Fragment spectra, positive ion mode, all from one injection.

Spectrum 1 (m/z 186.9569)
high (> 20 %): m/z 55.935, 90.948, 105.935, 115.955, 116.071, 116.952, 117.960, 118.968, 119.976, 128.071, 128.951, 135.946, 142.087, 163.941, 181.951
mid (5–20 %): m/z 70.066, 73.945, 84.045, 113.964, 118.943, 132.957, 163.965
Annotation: Likely inorganic or metal-containing ion. This scan alone may not settle the call. (p = 0.78). Eluted at 19 s.

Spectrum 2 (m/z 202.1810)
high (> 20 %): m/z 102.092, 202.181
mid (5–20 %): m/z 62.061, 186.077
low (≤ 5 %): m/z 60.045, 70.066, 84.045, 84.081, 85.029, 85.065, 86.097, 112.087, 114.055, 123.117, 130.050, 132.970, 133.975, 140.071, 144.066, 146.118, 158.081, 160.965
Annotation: Tentatively 4-Hydroxy-1-(2-hydroxyethyl)-2,2,6,6-tetramethylpiperidine, CC1(C)CC(O)CC(C)(C)N1CCO or a related isomer (C11H23NO2, [M+H]+). (p = 0.52). Eluted at 19 s.
Possible structures for C11H23NO2 [M+H]+ (probability): 4-Hydroxy-1-(2-hydroxyethyl)-2,2,6,6-tetramethylpiperidine, CC1(C)CC(O)CC(C)(C)N1CCO 0.26 | something else 0.74
Peak assignments: m/z 202.181 C11H24NO2+ (precursor) | m/z 146.118 C7H16NO2+ (loss of C4H8) | m/z 123.117 C9H15+ (loss of C2H9NO2) | m/z 102.092 C5H12NO+ (loss of C6H12O) | m/z 86.097 C5H12N+ (loss of C6H12O2) | m/z 85.065 C5H9O+ (loss of C6H15NO) | m/z 85.029 C4H5O2+ (loss of C7H19N) | m/z 84.081 C5H10N+ (loss of C6H14O2) | m/z 84.045 C4H6NO+ (loss of C7H18O) | m/z 70.066 C4H8N+ (loss of C7H16O2) | m/z 62.061 C2H8NO+ (loss of C9H16O) | m/z 60.045 C2H6NO+ (loss of C9H18O)

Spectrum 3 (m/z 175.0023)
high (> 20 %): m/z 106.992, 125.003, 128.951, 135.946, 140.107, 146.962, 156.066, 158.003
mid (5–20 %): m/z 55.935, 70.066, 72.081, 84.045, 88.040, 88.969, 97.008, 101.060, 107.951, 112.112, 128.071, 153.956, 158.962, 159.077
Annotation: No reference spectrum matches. No formula scored well. Eluted at 19 s.

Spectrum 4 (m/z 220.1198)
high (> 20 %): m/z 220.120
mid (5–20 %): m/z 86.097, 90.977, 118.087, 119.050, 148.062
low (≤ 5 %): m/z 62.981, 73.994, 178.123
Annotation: Composition C10H14N5O+; not identified further. This scan alone may not settle the call. Eluted at 20 s.

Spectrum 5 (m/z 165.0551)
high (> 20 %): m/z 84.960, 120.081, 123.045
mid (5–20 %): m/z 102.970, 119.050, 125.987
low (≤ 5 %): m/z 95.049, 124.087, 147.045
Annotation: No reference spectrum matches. No formula scored well. Losses from the precursor: C2H2O to 123.045. Fragments with one fitting formula: 123.045 C7H7O2+. Eluted at 21 s.

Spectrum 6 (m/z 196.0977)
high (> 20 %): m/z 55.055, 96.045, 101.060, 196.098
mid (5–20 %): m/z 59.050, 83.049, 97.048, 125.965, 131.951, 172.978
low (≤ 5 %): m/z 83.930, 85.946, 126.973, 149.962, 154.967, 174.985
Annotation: Composition C10H14NO3+; not identified further. This scan alone may not settle the call. (p = 0.97). Eluted at 22 s.
Possible structures for C10H13NO3 [M+H]+ (probability): 5-(4-oxo-1-pyridinyl)pentanoic acid, O=C(O)CCCCn1ccc(=O)cc1 0.13 | something else 0.87
Peak assignments: m/z 196.098 C10H14NO3+ (precursor) | m/z 101.060 C5H9O2+ (loss of C5H5NO) | m/z 96.045 C5H6NO+ (loss of C5H8O2) | m/z 83.049 C5H7O+ (loss of C5H7NO2) | m/z 59.050 C3H7O+ (loss of C7H7NO2) | m/z 55.055 C4H7+ (loss of C6H7NO3)

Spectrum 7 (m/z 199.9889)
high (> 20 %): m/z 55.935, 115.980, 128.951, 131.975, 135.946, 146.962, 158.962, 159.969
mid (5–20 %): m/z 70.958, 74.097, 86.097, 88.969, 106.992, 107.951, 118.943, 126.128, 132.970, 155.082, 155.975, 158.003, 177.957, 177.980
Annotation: Likely inorganic or metal-containing ion. (p = 0.80). Eluted at 22 s.

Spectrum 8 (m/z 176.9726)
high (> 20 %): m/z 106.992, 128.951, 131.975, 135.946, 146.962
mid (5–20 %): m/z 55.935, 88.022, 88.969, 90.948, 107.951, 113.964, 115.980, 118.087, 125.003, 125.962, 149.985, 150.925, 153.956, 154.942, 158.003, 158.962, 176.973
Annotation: Likely inorganic or metal-containing ion. (p = 0.80). Eluted at 23 s.

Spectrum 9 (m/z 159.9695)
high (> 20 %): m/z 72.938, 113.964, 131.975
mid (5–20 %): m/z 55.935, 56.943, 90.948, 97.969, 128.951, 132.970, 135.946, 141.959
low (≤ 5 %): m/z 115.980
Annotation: Likely inorganic or metal-containing ion. (p = 0.80). Eluted at 24 s.

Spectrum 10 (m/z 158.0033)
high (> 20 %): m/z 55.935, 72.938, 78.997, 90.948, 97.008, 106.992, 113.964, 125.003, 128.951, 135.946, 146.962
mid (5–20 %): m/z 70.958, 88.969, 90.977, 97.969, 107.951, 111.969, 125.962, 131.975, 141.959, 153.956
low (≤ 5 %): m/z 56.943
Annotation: Likely inorganic or metal-containing ion. This scan alone may not settle the call. (p = 0.78). Eluted at 31 s.

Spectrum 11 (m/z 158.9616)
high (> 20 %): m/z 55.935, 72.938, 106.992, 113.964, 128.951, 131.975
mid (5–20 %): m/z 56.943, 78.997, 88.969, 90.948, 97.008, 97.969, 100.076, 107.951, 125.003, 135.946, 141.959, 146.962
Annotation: Likely inorganic or metal-containing ion. (p = 0.80). Eluted at 34 s.

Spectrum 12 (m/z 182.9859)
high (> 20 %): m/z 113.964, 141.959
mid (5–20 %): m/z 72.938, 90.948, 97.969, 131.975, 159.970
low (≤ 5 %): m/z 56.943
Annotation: Likely inorganic or metal-containing ion. (p = 0.80). Eluted at 35 s.

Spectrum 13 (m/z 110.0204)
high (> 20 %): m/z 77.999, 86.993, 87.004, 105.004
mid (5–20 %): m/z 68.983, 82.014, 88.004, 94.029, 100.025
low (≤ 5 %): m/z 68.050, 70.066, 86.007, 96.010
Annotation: Likely magnesium adduct ion: MgC2H4N3O+. (p = 0.65). Eluted at 37 s.

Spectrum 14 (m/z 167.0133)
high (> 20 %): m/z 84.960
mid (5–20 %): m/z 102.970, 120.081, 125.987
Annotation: Likely calcium adduct ion: CaC5H7N2O2+. (p = 0.86). Eluted at 38 s.

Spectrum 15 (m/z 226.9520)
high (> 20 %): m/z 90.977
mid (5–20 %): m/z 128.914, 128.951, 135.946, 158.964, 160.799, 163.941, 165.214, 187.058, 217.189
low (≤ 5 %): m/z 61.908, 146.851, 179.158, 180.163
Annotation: Likely inorganic or metal-containing ion. (p = 0.80). Eluted at 40 s.

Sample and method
Mass spectrometer: Q Exactive
Method: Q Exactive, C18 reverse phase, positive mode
Run type: blank
Study: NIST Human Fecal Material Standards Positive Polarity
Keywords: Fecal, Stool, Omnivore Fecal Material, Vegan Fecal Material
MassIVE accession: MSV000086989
